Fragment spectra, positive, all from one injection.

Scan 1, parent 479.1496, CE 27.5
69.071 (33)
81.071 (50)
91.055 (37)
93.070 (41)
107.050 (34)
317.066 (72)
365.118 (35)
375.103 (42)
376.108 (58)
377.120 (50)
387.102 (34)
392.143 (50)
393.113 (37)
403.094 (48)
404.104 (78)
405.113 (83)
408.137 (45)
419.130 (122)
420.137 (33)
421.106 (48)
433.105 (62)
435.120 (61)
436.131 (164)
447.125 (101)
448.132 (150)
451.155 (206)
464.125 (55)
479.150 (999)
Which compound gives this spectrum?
Ion formula probably C30H23O6+. Estimated probability 0.59.
Peak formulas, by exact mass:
479.150 = C30H23O6+ precursor
451.155 = C29H23O5+ (loss of CO)
448.132 = C29H20O5+•
447.125 = C29H19O5+ (loss of CH4O)
436.131 = C28H20O5+•
420.137 = C28H20O4+•
419.130 = C28H19O4+ (loss of C2H4O2)
408.137 = C27H20O4+•
405.113 = C27H17O4+ (loss of C3H6O2)
404.104 = C27H16O4+•
393.113 = C26H17O4+ (loss of C4H6O2)
392.143 = C27H20O3+•
387.102 = C27H15O3+ (loss of C3H8O3)
375.103 = C26H15O3+
365.118 = C25H17O3+
107.050 = C7H7O+
93.070 = C7H9+
91.055 = C7H7+
81.071 = C6H9+
69.071 = C5H9+

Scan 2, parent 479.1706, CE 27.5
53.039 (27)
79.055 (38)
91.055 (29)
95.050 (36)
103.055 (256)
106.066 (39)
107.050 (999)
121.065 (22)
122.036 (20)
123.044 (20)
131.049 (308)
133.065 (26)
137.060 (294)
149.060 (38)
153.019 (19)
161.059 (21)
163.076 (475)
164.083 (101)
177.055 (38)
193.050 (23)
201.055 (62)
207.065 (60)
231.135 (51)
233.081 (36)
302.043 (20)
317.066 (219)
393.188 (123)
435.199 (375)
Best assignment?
Ion formula probably C27H27O8+. Estimated probability 0.82.
Peak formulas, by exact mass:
317.066 = C16H13O7+
201.055 = C12H9O3+
164.083 = C10H12O2+•
163.076 = C10H11O2+
137.060 = C8H9O2+
131.049 = C9H7O+
107.050 = C7H7O+
103.055 = C8H7+

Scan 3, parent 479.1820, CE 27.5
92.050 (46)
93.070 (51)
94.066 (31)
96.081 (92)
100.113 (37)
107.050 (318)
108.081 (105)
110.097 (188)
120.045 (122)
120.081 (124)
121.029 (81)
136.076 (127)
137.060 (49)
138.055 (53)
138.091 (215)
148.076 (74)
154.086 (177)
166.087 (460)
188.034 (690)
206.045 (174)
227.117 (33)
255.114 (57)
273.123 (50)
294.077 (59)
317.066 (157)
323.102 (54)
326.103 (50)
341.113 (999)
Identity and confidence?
Ranked ion formulas (unconfirmed): C26H27N2O7+ (score 0.18, explains 100%). Low-mass fragments fit 154.086 C8H12NO2+, 148.076 C9H10NO+, 138.091 C8H12NO+, 138.055 C7H8NO2+, 136.076 C8H10NO+, 120.081 C8H10N+, 110.097 C7H12N+, 108.081 C7H10N+, 107.050 C7H7O+, 96.081 C6H10N+, 93.070 C7H9+.

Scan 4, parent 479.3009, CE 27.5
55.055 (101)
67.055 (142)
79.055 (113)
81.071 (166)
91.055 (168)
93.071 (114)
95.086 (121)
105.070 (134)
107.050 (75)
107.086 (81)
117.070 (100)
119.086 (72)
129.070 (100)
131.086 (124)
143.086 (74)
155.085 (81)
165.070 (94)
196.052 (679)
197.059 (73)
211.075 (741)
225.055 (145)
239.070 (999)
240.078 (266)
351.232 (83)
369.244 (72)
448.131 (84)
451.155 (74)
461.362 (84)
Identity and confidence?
Ion formula probably C27H43O7+. This spectrum alone may not be enough to confirm it. Estimated probability 0.69.
Peak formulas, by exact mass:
369.244 = C24H33O3+
240.078 = C15H12O3+•
239.070 = C15H11O3+
225.055 = C14H9O3+
211.075 = C14H11O2+
196.052 = C13H8O2+•
165.070 = C13H9+
155.085 = C12H11+
143.086 = C11H11+
131.086 = C10H11+
129.070 = C10H9+
119.086 = C9H11+
117.070 = C9H9+
107.086 = C8H11+
107.050 = C7H7O+
105.070 = C8H9+
95.086 = C7H11+
93.071 = C7H9+
91.055 = C7H7+
81.071 = C6H9+
79.055 = C6H7+
67.055 = C5H7+
55.055 = C4H7+

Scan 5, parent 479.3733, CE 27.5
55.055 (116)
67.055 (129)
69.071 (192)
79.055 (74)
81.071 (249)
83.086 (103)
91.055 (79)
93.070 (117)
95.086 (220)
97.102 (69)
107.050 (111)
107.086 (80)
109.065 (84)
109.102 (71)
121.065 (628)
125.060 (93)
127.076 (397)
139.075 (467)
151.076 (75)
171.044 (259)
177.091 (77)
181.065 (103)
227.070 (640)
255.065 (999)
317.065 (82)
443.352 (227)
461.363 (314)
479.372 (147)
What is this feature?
Ion C29H51O5+, likely [M+H]+ of C29H50O5; structure open. Estimated probability 0.84.
Peak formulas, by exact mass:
479.372 = C29H51O5+ precursor
461.363 = C29H49O4+ (loss of H2O)
443.352 = C29H47O3+ (loss of 2 H2O)
181.065 = C13H9O+
177.091 = C11H13O2+
171.044 = C11H7O2+
151.076 = C9H11O2+
139.075 = C8H11O2+
127.076 = C7H11O2+
125.060 = C7H9O2+
121.065 = C8H9O+
109.102 = C8H13+
109.065 = C7H9O+
107.086 = C8H11+
107.050 = C7H7O+
97.102 = C7H13+
95.086 = C7H11+
93.070 = C7H9+
91.055 = C7H7+
83.086 = C6H11+
81.071 = C6H9+
79.055 = C6H7+
69.071 = C5H9+
67.055 = C5H7+
55.055 = C4H7+

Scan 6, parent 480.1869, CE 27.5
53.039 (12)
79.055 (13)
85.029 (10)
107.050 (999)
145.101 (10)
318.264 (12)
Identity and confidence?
[M+NH4]+ of C23H26O10; a weak lead is Populoside c, COc1cc(C=CC(=O)OCc2ccccc2OC2OC(CO)C(O)C(O)C2O)ccc1O or something close to it. Estimated probability 0.50.
Peak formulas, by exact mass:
107.050 = C7H7O+
Ranked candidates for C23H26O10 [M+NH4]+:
Populoside c, COc1cc(C=CC(=O)OCc2ccccc2OC2OC(CO)C(O)C(O)C2O)ccc1O, p=0.18
not listed, p=0.82

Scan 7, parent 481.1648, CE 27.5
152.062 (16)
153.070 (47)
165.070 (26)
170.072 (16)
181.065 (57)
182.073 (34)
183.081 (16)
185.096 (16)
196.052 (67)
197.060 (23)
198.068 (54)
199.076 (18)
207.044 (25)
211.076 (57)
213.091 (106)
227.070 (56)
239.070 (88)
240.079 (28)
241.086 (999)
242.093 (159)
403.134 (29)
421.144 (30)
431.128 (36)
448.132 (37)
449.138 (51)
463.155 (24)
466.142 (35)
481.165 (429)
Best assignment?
Ion formula probably C30H25O6+. Estimated probability 0.86.
Peak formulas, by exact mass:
481.165 = C30H25O6+ precursor
241.086 = C15H13O3+
239.070 = C15H11O3+
213.091 = C14H13O2+
211.076 = C14H11O2+
181.065 = C13H9O+
153.070 = C12H9+

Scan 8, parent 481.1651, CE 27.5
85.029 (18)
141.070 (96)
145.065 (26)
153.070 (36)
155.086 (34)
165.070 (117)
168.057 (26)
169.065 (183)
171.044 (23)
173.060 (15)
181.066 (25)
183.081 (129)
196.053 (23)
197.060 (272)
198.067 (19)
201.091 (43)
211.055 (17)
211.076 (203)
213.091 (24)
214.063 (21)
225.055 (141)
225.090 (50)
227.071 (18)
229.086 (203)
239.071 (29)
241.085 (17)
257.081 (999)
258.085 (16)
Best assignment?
Ranked ion formulas (unconfirmed): C30H25O6+ (score 0.81, explains 94%). Assuming C30H25O6+: assigned ions: 257.081 C15H13O4+, 229.086 C14H13O3+, 225.055 C14H9O3+, 211.076 C14H11O2+, 201.091 C13H13O2+, 197.060 C13H9O2+, 183.081 C13H11O+, 169.065 C12H9O+, 165.070 C13H9+, 141.070 C11H9+.

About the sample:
Organism listed for the study: Bletilla striata
Acquired on: Q Exactive
Dataset: Reference metabolome of Bletilla striata, several tissues, redundant spectra removed
